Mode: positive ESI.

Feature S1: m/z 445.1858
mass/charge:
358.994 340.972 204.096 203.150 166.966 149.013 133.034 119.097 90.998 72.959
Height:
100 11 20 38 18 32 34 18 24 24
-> Likely siloxane background ion. A better scan would help confirm this. RT = 578 s

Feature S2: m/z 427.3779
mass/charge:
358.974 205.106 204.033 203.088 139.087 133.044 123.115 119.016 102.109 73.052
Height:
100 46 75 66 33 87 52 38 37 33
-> The ion is C26H51O4+. A better scan would help confirm this. Some main peaks are unassigned, so the spectrum may be mixed. RT = 575 s

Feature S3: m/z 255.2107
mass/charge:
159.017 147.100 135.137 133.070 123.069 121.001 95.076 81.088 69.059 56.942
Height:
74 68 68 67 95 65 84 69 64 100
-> No formula scored well. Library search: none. RT = 578 s

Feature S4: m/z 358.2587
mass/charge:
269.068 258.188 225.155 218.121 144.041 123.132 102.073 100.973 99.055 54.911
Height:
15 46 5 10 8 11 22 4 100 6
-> Tentative composition C19H36NO5+. A better scan would help confirm this. Some main peaks are unassigned, so the spectrum may be mixed. RT = 578 s

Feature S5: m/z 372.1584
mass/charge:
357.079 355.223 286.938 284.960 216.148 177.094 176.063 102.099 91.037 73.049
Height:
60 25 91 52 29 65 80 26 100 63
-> The ion is C19H23ClN5O+. A better scan would help confirm this. Some main peaks are unassigned, so the spectrum may be mixed. RT = 573 s

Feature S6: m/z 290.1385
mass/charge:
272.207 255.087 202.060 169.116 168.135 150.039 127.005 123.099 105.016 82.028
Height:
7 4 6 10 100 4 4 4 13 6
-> Tentative composition C16H20NO4+. A better scan would help confirm this. Some main peaks are unassigned, so the spectrum may be mixed. RT = 580 s

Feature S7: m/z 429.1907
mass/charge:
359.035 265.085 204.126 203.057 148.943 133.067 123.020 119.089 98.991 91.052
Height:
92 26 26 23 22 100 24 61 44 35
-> No formula scored well. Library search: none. RT = 578 s

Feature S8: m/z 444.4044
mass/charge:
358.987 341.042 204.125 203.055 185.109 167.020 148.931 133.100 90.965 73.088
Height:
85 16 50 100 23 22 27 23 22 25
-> Tentative composition C26H54NO4+. Some main peaks are unassigned, so the spectrum may be mixed. RT = 575 s

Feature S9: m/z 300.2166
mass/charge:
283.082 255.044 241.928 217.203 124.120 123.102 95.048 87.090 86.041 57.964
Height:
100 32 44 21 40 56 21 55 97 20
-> Tentative composition C16H30NO4+. A better scan would help confirm this. Some main peaks are unassigned, so the spectrum may be mixed. RT = 579 s

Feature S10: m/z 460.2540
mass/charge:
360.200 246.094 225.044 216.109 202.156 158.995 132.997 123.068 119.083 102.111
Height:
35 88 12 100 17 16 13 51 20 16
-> Tentative composition C22H38NO9+. A better scan would help confirm this. Some main peaks are unassigned, so the spectrum may be mixed. RT = 580 s

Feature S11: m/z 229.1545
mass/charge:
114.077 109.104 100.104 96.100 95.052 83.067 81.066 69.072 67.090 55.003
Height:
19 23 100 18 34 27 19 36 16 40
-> Tentative composition C11H21N2O3+. A better scan would help confirm this. Some main peaks are unassigned, so the spectrum may be mixed. RT = 576 s

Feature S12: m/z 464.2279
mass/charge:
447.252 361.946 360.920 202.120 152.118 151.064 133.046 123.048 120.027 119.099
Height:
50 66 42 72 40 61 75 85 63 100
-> The ion is C24H34NO8+. A better scan would help confirm this. Some main peaks are unassigned, so the spectrum may be mixed. RT = 576 s

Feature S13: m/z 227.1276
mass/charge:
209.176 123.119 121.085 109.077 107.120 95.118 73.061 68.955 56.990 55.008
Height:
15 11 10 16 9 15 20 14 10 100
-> The ion is C12H19O4+. A better scan would help confirm this. Some main peaks are unassigned, so the spectrum may be mixed. RT = 580 s

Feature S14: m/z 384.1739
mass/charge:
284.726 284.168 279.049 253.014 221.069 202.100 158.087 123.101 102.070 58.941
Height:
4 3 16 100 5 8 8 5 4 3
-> The ion is C21H26N3O2S+. A better scan would help confirm this. Some main peaks are unassigned, so the spectrum may be mixed. RT = 580 s

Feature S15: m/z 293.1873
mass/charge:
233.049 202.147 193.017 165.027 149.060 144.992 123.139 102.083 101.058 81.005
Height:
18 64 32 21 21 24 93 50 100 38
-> No formula scored well. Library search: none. RT = 580 s

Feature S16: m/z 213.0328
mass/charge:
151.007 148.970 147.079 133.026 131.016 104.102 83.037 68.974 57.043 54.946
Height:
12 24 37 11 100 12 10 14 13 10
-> The ion is C8H9N2O3S+. A better scan would help confirm this. RT = 576 s

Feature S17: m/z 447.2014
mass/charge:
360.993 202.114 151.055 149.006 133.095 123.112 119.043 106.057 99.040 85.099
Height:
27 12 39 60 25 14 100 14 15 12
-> Tentative composition C24H31O8+. A better scan would help confirm this. Some main peaks are unassigned, so the spectrum may be mixed. RT = 578 s

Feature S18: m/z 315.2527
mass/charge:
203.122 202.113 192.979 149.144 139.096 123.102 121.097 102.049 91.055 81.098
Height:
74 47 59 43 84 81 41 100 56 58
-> Tentative composition C18H35O4+. A better scan would help confirm this. Some main peaks are unassigned, so the spectrum may be mixed. RT = 573 s

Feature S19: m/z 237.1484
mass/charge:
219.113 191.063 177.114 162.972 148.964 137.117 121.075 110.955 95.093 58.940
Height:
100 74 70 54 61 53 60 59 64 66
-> No formula scored well. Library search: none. RT = 577 s

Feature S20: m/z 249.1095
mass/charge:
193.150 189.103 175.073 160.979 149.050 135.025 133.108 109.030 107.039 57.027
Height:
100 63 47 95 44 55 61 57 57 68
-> The ion is C12H18NaO4+. This ion alone may not settle the call. Some main peaks are unassigned, so the spectrum may be mixed. RT = 580 s

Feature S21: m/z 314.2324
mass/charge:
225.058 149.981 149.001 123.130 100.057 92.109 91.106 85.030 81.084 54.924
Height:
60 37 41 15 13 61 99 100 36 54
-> Tentative composition C17H32NO4+. Some main peaks are unassigned, so the spectrum may be mixed. RT = 581 s

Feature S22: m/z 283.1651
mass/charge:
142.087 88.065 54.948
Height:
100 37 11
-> Tentative composition C14H23N2O4+. A better scan would help confirm this. RT = 576 s

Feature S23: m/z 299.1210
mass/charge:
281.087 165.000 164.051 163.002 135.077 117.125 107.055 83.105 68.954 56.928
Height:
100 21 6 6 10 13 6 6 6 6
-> C17H19N2OS+; most likely C17H18N2OS as [M+H]+. No structure assigned. A better scan would help confirm this. RT = 574 s.
Candidates for C17H18N2OS [M+H]+, with the chance of each: Cc1ccc2nc(SCC(C)(O)c3ccccc3)[nH]c2c1, p=0.21; something else, p=0.79
Peaks: 281.087 C17H15NOS+•

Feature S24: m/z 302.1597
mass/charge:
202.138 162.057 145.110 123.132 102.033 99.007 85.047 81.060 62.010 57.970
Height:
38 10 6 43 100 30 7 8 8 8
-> The ion is C14H24NO6+. A better scan would help confirm this. RT = 576 s.
Peaks: 99.007 C4H3O3+; 102.033 C7H4N+

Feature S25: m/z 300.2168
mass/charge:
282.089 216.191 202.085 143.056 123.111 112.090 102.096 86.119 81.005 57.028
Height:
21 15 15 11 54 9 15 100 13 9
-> Tentative composition C16H30NO4+. A better scan would help confirm this. Some main peaks are unassigned, so the spectrum may be mixed. RT = 578 s

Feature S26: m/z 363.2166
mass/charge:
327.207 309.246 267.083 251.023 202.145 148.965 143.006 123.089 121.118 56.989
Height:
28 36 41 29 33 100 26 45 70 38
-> The ion is C21H31O5+. A better scan would help confirm this. Some main peaks are unassigned, so the spectrum may be mixed. RT = 578 s

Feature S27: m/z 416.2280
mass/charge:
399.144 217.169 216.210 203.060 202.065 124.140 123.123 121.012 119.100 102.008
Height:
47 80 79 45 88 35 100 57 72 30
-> The ion is C20H34NO8+. A better scan would help confirm this. Some main peaks are unassigned, so the spectrum may be mixed. RT = 579 s

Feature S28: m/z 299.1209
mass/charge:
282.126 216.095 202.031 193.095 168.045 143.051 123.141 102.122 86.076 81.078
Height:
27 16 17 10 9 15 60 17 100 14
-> The ion is C17H19N2OS+. A better scan would help confirm this. Some main peaks are unassigned, so the spectrum may be mixed. RT = 580 s

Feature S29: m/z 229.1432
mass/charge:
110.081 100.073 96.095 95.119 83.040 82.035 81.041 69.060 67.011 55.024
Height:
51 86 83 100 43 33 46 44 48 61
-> The ion is C12H21O4+. A better scan would help confirm this. Some main peaks are unassigned, so the spectrum may be mixed. RT = 581 s

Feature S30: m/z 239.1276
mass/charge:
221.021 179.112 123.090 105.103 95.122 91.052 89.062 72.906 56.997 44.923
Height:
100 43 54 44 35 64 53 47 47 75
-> No formula scored well. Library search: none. RT = 576 s

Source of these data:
Species: Homo sapiens
Instrument: Orbitrap Eclipse
Method: MS/MS in quadrupole linear ion trap
Material: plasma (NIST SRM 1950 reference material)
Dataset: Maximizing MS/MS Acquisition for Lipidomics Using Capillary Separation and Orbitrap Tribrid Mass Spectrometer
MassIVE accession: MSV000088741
